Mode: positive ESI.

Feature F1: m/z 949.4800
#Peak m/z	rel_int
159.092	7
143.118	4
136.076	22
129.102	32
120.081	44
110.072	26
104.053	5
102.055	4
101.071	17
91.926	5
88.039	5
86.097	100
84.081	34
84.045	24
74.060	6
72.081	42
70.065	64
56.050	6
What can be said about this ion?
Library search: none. No confident formula. Fragments with one fitting formula: 159.092 C10H11N2+, 136.076 C8H10NO+, 129.102 C6H13N2O+, 120.081 C8H10N+, 110.072 C5H8N3+, 101.071 C4H9N2O+, 88.039 C3H6NO2+, 86.097 C5H12N+, 84.081 C5H10N+, 84.045 C4H6NO+, 74.060 C3H8NO+, 72.081 C4H10N+, 70.065 C4H8N+, 56.050 C3H6N+. Possible markers: 136.076 (tyrosine immonium), 120.081 (phenylalanine immonium), 110.072 (histidine immonium). Retention 256 s.

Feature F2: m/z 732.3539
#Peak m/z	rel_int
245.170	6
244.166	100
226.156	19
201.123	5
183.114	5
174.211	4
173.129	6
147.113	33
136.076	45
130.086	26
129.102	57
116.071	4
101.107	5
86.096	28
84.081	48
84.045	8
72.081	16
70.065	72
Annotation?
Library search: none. No confident formula. Fragments with one fitting formula: 173.129 C8H17N2O2+, 147.113 C6H15N2O2+, 136.076 C8H10NO+, 130.086 C6H12NO2+, 129.102 C6H13N2O+, 86.096 C5H12N+, 84.081 C5H10N+, 84.045 C4H6NO+, 72.081 C4H10N+, 70.065 C4H8N+. Possible markers: 136.076 (tyrosine immonium), 86.096 (leucine or isoleucine immonium), 84.081 (lysine or pipecolate immonium). Retention 139 s.

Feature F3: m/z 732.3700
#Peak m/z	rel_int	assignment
231.815	4
159.092	12	C10H11N2+
136.076	15	C8H10NO+
129.102	20	C6H13N2O+
120.081	33	C8H10N+
110.071	19	C5H8N3+
104.053	11
102.055	10	C4H8NO2+
101.071	3
88.040	4
86.097	100	C5H12N+
84.081	27	C5H10N+
84.045	21	C4H6NO+
74.060	11	C3H8NO+
72.081	44	C4H10N+
70.066	38	C4H8N+
56.050	5	C3H6N+
55.055	4	C4H7+
What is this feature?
Tentative composition C38H50N7O8+. This ion alone may not settle the call. Estimated probability 0.51. Retention 246 s.

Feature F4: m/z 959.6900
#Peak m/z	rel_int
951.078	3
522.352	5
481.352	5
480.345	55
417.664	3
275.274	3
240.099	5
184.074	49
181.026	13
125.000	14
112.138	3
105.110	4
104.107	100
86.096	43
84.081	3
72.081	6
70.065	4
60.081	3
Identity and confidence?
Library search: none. No confident formula. Fragments with one fitting formula: 104.107 C5H14NO+, 86.096 C5H12N+, 72.081 C4H10N+. Possible markers: 104.107 (choline). Retention 385 s.

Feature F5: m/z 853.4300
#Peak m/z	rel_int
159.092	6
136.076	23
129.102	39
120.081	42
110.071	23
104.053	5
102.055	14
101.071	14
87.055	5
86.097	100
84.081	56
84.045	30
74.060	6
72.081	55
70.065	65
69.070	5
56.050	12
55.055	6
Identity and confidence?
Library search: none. No confident formula. Fragments with one fitting formula: 159.092 C10H11N2+, 136.076 C8H10NO+, 129.102 C6H13N2O+, 120.081 C8H10N+, 110.071 C5H8N3+, 102.055 C4H8NO2+, 101.071 C4H9N2O+, 86.097 C5H12N+, 84.081 C5H10N+, 84.045 C4H6NO+, 74.060 C3H8NO+, 72.081 C4H10N+, 70.065 C4H8N+, 69.070 C5H9+, 56.050 C3H6N+, 55.055 C4H7+. Possible markers: 136.076 (tyrosine immonium), 120.081 (phenylalanine immonium), 110.071 (histidine immonium). Retention 276 s.

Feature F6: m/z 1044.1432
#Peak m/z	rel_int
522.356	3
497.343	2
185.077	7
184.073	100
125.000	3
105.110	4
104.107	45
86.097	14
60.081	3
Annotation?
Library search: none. No confident formula. Fragments with one fitting formula: 104.107 C5H14NO+, 86.097 C5H12N+. Possible markers: 104.107 (choline). Retention 375 s.

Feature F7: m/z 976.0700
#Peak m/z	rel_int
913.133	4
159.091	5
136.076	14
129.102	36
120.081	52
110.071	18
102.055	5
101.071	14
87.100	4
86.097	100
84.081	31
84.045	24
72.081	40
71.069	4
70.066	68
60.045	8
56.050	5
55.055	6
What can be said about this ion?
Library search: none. No confident formula. Fragments with one fitting formula: 136.076 C8H10NO+, 129.102 C6H13N2O+, 120.081 C8H10N+, 110.071 C5H8N3+, 102.055 C4H8NO2+, 101.071 C4H9N2O+, 86.097 C5H12N+, 84.081 C5H10N+, 84.045 C4H6NO+, 72.081 C4H10N+, 70.066 C4H8N+, 60.045 C2H6NO+, 56.050 C3H6N+, 55.055 C4H7+. Possible markers: 120.081 (phenylalanine immonium), 110.071 (histidine immonium), 86.097 (leucine or isoleucine immonium). Retention 286 s.

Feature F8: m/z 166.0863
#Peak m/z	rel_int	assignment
166.086	4	precursor
142.967	14
138.063	2
137.060	15	C8H9O2+
123.044	7	C7H7O2+
121.084	3
120.081	100	C8H10N+
103.054	4
84.960	3
Annotation?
[M+H]+ of C9H11NO2; best candidate, uncertain: Phenylalanine, NC(Cc1ccccc1)C(=O)O. Class: Carboxylic acids and derivatives. Estimated probability 0.54. Retention 68 s.
Ranked candidates for C9H11NO2 [M+H]+: Phenylalanine, NC(Cc1ccccc1)C(=O)O: 0.54 | something else: 0.46

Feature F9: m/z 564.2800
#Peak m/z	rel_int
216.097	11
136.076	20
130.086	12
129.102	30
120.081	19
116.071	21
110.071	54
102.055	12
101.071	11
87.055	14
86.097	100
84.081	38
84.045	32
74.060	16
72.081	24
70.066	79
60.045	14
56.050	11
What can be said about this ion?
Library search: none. No confident formula. Fragments with one fitting formula: 136.076 C8H10NO+, 130.086 C6H12NO2+, 129.102 C6H13N2O+, 120.081 C8H10N+, 116.071 C5H10NO2+, 110.071 C5H8N3+, 102.055 C4H8NO2+, 101.071 C4H9N2O+, 87.055 C3H7N2O+, 86.097 C5H12N+, 84.081 C5H10N+, 84.045 C4H6NO+, 74.060 C3H8NO+, 72.081 C4H10N+, 70.066 C4H8N+, 60.045 C2H6NO+, 56.050 C3H6N+. Possible markers: 136.076 (tyrosine immonium), 120.081 (phenylalanine immonium), 110.071 (histidine immonium). Retention 141 s.

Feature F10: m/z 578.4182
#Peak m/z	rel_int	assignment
265.044	13
184.074	100	C5H15NO4P+
145.086	2
125.000	3
86.097	11	C5H12N+
Annotation?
Likely the lipid PC O-22:1 (C30H60NO7P, [M+H]+). Estimated probability 0.84. Retention 451 s.

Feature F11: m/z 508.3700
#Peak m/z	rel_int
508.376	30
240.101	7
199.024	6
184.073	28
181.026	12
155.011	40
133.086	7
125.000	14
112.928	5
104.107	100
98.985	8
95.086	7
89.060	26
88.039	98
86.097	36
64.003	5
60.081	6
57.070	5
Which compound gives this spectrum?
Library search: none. No confident formula. Fragments with one fitting formula: 133.086 C6H13O3+, 104.107 C5H14NO+, 95.086 C7H11+, 89.060 C4H9O2+, 88.039 C3H6NO2+, 86.097 C5H12N+, 60.081 C3H10N+. Possible markers: 104.107 (choline), 89.060 (polyethylene glycol unit). Retention 440 s.

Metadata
Source: Mus musculus
Instrument: Q Exactive
Run details: material: colon; extract: methanol-water (1:1); method: reverse phase C18, positive ESI, Q Exactive
Dataset: ABX 3D Mouse Plates 1-16
MassIVE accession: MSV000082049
